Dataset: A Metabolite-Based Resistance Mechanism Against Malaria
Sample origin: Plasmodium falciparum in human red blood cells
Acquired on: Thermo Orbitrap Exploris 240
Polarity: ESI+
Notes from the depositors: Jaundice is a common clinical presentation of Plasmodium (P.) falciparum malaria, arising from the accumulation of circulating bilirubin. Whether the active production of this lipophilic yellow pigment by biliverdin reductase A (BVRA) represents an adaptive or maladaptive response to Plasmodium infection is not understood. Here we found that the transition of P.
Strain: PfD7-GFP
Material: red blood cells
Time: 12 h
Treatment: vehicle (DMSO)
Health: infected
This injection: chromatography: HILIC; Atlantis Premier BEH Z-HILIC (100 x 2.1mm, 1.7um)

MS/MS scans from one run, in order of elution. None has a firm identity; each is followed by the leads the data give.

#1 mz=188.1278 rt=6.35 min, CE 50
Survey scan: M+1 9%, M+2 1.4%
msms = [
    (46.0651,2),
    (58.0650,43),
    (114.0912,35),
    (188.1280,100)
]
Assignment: C9H18NO3+; most likely C9H17NO3 as [M+H]+. No structure assigned.
Assigned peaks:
- 46.0651 = C2H8N+
- 58.0650 = C3H8N+
- 114.0912 = C6H12NO+ (loss of C3H6O2)
- 188.1280 = precursor

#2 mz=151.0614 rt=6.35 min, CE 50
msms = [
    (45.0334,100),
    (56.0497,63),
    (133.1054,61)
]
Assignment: Likely Methionine, CSCCC(N)C(=O)O (C5H11NO2S, [M+H]+). The selected precursor is its M+1 isotope peak. The spectrum may be mixed.

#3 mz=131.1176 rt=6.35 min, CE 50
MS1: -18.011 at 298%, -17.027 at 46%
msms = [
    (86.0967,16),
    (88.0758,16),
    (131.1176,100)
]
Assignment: Composition C6H15N2O+; not identified further. This scan alone may not settle the call.
Assigned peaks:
- 86.0967 = C5H12N+ (loss of CH3NO)
- 88.0758 = C4H10NO+ (loss of C2H5N)
- 131.1176 = precursor

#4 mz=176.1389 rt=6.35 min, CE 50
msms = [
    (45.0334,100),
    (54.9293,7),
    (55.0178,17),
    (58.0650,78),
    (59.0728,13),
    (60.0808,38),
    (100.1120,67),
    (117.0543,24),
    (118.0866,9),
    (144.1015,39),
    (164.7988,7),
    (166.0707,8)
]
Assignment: Composition C7H18N3O2+; not identified further. This scan alone may not settle the call. The spectrum may be mixed.
Assigned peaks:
- 45.0334 = C2H5O+
- 55.0178 = C3H3O+
- 58.0650 = C3H8N+
- 60.0808 = C3H10N+
- 100.1120 = C6H14N+ (loss of CH4N2O2)
- 118.0866 = C5H12NO2+ (loss of C2H6N2)

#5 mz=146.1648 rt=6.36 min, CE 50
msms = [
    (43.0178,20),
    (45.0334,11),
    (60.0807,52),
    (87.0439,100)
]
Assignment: Composition C7H20N3+; not identified further. The spectrum may be mixed.

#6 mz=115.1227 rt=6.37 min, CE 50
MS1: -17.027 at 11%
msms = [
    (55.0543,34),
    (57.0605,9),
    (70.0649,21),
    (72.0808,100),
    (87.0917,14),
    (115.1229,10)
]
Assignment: C6H15N2+; most likely C6H14N2 as [M+H]+. No structure assigned.
Possible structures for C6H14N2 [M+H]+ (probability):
- 0.05 2,4,5-trimethylimidazolidine, CC1NC(C)C(C)N1
- 0.04 2-methyl-1,3-diazepane, CC1NCCCCN1
- 0.04 N'-ethenylbutane-1,4-diamine, C=CNCCCCN
- 0.03 2-(aziridin-1-yl)-2-methylpropan-1-amine, CC(C)(CN)N1CC1
- 0.84 something else
Assigned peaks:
- 55.0543 = C4H7+ (loss of C2H8N2)
- 70.0649 = C4H8N+ (loss of C2H7N)
- 72.0808 = C4H10N+ (loss of C2H5N)
- 87.0917 = C4H11N2+ (loss of C2H4)
- 115.1229 = precursor

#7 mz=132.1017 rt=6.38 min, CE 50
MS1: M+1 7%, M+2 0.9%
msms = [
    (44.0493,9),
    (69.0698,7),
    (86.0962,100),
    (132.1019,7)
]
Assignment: Likely Leucine, CC(C)CC(N)C(=O)O or a close isomer (C6H13NO2, [M+H]+).
Possible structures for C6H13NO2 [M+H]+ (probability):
- 0.82 Leucine, CC(C)CC(N)C(=O)O
- 0.18 something else
Assigned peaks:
- 44.0493 = C2H6N+ (loss of C4H8O2)
- 69.0698 = C5H9+ (loss of CH5NO2)
- 86.0962 = C5H12N+ (loss of CH2O2)
- 132.1019 = precursor

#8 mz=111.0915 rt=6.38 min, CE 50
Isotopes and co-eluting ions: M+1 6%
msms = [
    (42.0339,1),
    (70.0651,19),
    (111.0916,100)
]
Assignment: Composition C6H11N2+; not identified further. This scan alone may not settle the call.
Assigned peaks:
- 42.0339 = C2H4N+ (loss of C4H7N)
- 70.0651 = C4H8N+ (loss of C2H3N)
- 111.0916 = precursor
